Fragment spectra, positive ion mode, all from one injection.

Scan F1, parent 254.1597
254.159 100 C11H20N5O2+ precursor
245.129 8
239.113 7
238.116 58
237.109 4
221.097 5
211.114 5
207.111 4
196.118 4 C8H14N5O+ (loss of C3H6O)
195.111 50 C10H15N2O2+ (loss of CH5N3)
191.088 4
167.119 9
157.098 4
155.064 4
138.069 5
125.069 15
116.071 11 C5H10NO2+
110.072 6
What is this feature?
Best ion formula, uncertain: C11H20N5O2+. A better scan would help confirm this. Estimated probability 0.67. Observed at 75 s.
Possible structures for C11H19N5O2 [M+H]+ (probability): Verpacamide A, NC(N)=NCCCC1NC(=O)C2CCCN2C1=O: 0.32 | other: 0.68

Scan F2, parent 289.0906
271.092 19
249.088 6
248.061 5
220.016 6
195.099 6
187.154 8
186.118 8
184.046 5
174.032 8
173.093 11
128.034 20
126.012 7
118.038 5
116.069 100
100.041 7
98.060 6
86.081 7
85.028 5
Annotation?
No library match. No confident formula. By mass alone: 116.069 C5H10NO2+, 85.028 C4H5O2+. Observed at 81 s.

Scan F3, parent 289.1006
289.103 25 C11H17N2O7+ precursor
287.031 7
272.090 17
271.091 17 C11H15N2O6+ (loss of H2O)
265.034 9
260.080 9
243.095 16 C10H15N2O5+ (loss of CH2O2)
242.059 8
179.038 8
174.037 15
160.031 9
159.108 7
146.043 21 C5H8NO4+
129.063 9
128.035 31
119.089 7
116.069 100 C5H10NO2+
101.072 7
What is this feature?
Best ion formula, uncertain: C11H17N2O7+. A better scan would help confirm this. Estimated probability 0.72. Observed at 84 s.

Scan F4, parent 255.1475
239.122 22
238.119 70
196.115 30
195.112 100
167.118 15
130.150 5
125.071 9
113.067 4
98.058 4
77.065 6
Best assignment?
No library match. Formula candidates: C14H20N2NaO+, score 0.08. Mass differences fit NH3 to 238.119. By mass alone: 167.118 C9H15N2O+, 125.071 C6H9N2O+. Observed at 87 s.

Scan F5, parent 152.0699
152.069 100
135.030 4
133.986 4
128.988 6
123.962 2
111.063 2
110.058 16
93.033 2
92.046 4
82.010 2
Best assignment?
Best ion formula, uncertain: C8H10NO2+. A better scan would help confirm this. Observed at 90 s.

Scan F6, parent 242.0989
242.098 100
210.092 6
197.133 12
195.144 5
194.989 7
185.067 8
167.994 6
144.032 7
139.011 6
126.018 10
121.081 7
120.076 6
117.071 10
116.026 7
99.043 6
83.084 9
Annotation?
Best ion formula, uncertain: C9H17NNaO5+. Another ion of the same compound would help confirm this. Observed at 93 s.

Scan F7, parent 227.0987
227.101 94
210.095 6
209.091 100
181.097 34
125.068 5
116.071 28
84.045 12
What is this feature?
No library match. No confident formula. By mass alone: 116.071 C5H10NO2+, 84.045 C4H6NO+. Observed at 95 s.

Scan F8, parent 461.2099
459.198 7
451.189 7
386.765 11
359.178 7
328.033 8
290.117 8 C10H21NNaO7+
286.154 20
271.083 26
270.163 9
254.111 10
249.084 10
243.099 16
242.098 100 C9H17NNaO5+
229.119 8
224.957 8
191.094 9
189.088 7 C10H14NaO2+
188.116 7
Annotation?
[2M+Na]+ of C9H17NO5, probably pantothenic acid, CC(C)(CO)C(O)C(=O)NCCC(=O)O. Another ion of the same compound would help confirm this. Estimated probability 0.79. Observed at 98 s.

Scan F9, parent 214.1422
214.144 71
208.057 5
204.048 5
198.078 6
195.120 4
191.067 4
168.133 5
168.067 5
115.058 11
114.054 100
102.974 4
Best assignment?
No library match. Formula candidates: C11H20NO3+, score 0.22. By mass alone: 114.054 C5H8NO2+. Observed at 108 s.

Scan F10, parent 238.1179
238.119 89 C11H16N3O3+ precursor
199.052 4
196.113 13
195.111 100 C10H15N2O2+ (loss of HNCO)
168.123 4
167.116 20 C9H15N2O+ (loss of C2HNO2)
125.071 18 C6H9N2O+
120.079 7 C8H10N+
Annotation?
Best ion formula, uncertain: C11H16N3O3+. Estimated probability 0.50. Observed at 111 s.
Possible structures for C11H15N3O3 [M+H]+ (probability): O=C=NCCCCN1C(=O)C2CCCN2C1=O (in silico): 0.10 | other: 0.90

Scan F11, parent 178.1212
178.122 100 C11H16NO+ precursor
167.065 5
140.958 3
119.049 39 C8H7O+ (loss of C3H9N)
91.054 11 C7H7+ (loss of C4H9NO)
Which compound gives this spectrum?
Best ion formula, uncertain: C11H16NO+. Estimated probability 0.88. Observed at 118 s.

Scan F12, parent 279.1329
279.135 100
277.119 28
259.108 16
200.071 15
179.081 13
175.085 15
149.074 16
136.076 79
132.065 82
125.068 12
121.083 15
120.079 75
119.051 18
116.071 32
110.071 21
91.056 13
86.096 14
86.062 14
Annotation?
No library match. No confident formula. By mass alone: 116.071 C5H10NO2+, 86.096 C5H12N+. Observed at 124 s.

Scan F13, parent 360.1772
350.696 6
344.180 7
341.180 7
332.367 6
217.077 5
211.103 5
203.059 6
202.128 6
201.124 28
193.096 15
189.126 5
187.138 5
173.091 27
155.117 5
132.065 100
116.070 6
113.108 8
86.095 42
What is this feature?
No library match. No confident formula. By mass alone: 132.065 C5H10NO3+, 116.070 C5H10NO2+, 113.108 C6H13N2+, 86.095 C5H12N+. Observed at 128 s.

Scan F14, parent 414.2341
414.234 100 C18H32N5O6+ precursor
368.227 5 C17H30N5O4+ (loss of CH2O2)
301.147 4 C12H21N4O5+
286.139 4
284.126 5
283.141 12
255.149 4 C16H19N2O+
239.154 6 C16H19N2+
238.119 5
227.123 6
226.117 24 C10H16N3O3+
209.091 24 C10H13N2O3+
173.093 8 C10H11N3+•
167.081 14 C8H11N2O2+
139.085 24 C7H11N2O+
132.067 8 C8H8N2+•
86.095 5 C5H12N+
84.081 4 C5H10N+
Best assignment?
Best ion formula, uncertain: C18H32N5O6+. A better scan would help confirm this. Estimated probability 0.80. Observed at 130 s.

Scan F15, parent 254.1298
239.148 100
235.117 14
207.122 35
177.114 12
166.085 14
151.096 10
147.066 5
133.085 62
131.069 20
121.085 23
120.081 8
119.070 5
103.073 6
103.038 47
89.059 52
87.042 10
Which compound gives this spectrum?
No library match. No confident formula. By mass alone: 120.081 C8H10N+. Observed at 131 s.

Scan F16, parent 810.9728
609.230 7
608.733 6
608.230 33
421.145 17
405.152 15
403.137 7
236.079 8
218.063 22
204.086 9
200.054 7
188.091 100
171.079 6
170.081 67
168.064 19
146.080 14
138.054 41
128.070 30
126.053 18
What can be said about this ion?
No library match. No confident formula. By mass alone: 146.080 C6H12NO3+, 128.070 C6H10NO2+. Observed at 133 s.

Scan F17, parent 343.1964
343.201 24
341.139 5
341.087 5
335.656 5
287.098 27
282.151 5
245.147 6 C11H21N2O4+ (loss of C4H6N2O)
243.111 13 C14H15N2O2+
211.105 11 C10H15N2O3+
205.131 5 C12H17N2O+
200.124 6
199.121 10 C13H15N2+
173.091 100 C7H13N2O3+
171.112 8 C8H15N2O2+
143.119 30
136.074 7 C8H10NO+
118.086 15 C5H12NO2+
116.070 35 C5H10NO2+
Annotation?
Best ion formula, uncertain: C15H27N4O5+. A better scan would help confirm this. Estimated probability 0.76. Observed at 133 s.
Possible structures for C15H26N4O5 [M+H]+ (probability): Leu-Asn-Pro, CC(C)CC(N)C(=O)NC(CC(N)=O)C(=O)N1CCCC1C(=O)O: 0.07 | Asn-Ile-Pro, CCC(C)C(NC(=O)C(N)CC(N)=O)C(=O)N1CCCC1C(=O)O: 0.05 | Asn-Leu-Pro, CC(C)CC(NC(=O)C(N)CC(N)=O)C(=O)N1CCCC1C(=O)O: 0.05 | other: 0.83

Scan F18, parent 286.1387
286.141 28 C12H20N3O5+ precursor
268.129 10 C12H18N3O4+ (loss of H2O)
241.136 9
240.136 32
212.110 21
211.105 77
173.090 6 C7H13N2O3+
169.098 16
156.045 9
155.045 55 C6H7N2O3+
147.066 6
141.101 14 C7H13N2O+
132.101 29 C6H14NO2+
127.048 7 C5H7N2O2+
113.035 17 C4H5N2O2+
103.038 6 C4H7O3+
86.096 100 C5H12N+
85.040 7 C3H5N2O+
What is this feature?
Best ion formula, uncertain: C12H20N3O5+. Estimated probability 0.73. Observed at 134 s.

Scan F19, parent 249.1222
249.120 49 C13H17N2O3+ precursor
233.102 12
232.100 100
231.115 44
215.074 16
214.085 47 C13H12NO2+ (loss of H2O + NH3)
207.112 14 C11H15N2O2+ (loss of C2H2O)
202.080 9
196.075 9 C13H10NO+ (loss of 2 H2O + NH3)
185.105 13 C12H13N2+ (loss of CH2O2 + H2O)
173.077 15
172.075 68 C11H10NO+ (loss of C2H7NO2)
168.078 28 C9H12O3+•
160.075 16 C10H10NO+ (loss of C3H7NO2)
158.096 79 C11H12N+ (loss of C2H5NO3)
144.079 39 C10H10N+
136.078 9
131.085 9 C10H11+
What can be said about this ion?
Likely formula C13H16N2O3 ([M+H]+, ion C13H17N2O3+). Estimated probability 0.76. Observed at 134 s.
Possible structures for C13H16N2O3 [M+H]+ (probability): 2-amino-3-[2-(2-hydroxyethyl)-1H-indol-3-yl]propanoic acid, NC(Cc1c(CCO)[nH]c2ccccc12)C(=O)O: 0.19 | NC(CC12OCCC1Nc1ccccc12)C(=O)O: 0.03 | NC(CC12CCOC1Nc1ccccc12)C(=O)O: 0.03 | other: 0.75

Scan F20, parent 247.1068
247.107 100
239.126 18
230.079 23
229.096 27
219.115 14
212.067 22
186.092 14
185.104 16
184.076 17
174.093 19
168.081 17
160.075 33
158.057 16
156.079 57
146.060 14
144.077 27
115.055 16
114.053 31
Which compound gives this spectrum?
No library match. No confident formula. Mass differences fit NH3 to 230.079, H2O to 229.096. By mass alone: 156.079 C11H10N+, 115.055 C9H7+. Observed at 139 s.

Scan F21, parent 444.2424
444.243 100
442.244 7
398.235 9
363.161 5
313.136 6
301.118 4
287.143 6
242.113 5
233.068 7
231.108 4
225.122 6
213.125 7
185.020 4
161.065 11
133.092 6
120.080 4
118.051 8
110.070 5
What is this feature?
Best ion formula, uncertain: C18H38NO11+. Another ion of the same compound would help confirm this. Observed at 140 s.

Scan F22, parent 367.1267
322.126 11
321.121 100 C19H17N2O3+ (loss of CH2O2)
277.095 15 C17H13N2O2+ (loss of C3H6O3)
251.079 12 C15H11N2O2+
233.070 9 C15H9N2O+
207.053 7 C13H7N2O+
189.041 5
163.027 5
145.017 5
Identity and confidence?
Best ion formula, uncertain: C20H19N2O5+. A better scan would help confirm this. Estimated probability 0.72. Observed at 141 s.

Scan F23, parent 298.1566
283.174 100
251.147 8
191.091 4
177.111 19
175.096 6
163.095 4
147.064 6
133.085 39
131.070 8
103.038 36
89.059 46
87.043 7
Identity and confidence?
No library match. No confident formula. By mass alone: 89.059 C4H9O2+, 87.043 C4H7O2+. Observed at 143 s.

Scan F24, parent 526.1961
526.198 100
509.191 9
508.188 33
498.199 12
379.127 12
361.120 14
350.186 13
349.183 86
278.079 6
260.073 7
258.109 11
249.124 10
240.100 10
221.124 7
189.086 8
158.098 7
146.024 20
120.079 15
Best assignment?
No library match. Formula candidates: C27H29FN3O7+, score 0.20; C25H33N3NaO6S+, score 0.09. Mass differences fit CO to 498.199. Observed at 145 s.

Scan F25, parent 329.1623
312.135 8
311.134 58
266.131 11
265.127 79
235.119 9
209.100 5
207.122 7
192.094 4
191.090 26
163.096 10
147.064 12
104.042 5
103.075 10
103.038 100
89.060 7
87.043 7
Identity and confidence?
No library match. No confident formula. By mass alone: 103.038 C4H7O3+, 89.060 C4H9O2+, 87.043 C4H7O2+. Observed at 145 s.

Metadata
Organism or sample type: Homo sapiens
Acquired on: maXis impact HD
Method: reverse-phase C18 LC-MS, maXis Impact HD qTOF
Extract: 90% ethanol-water
Material: stool (fecal swab)
Title: American Gut Phase 1 - Metabolomics
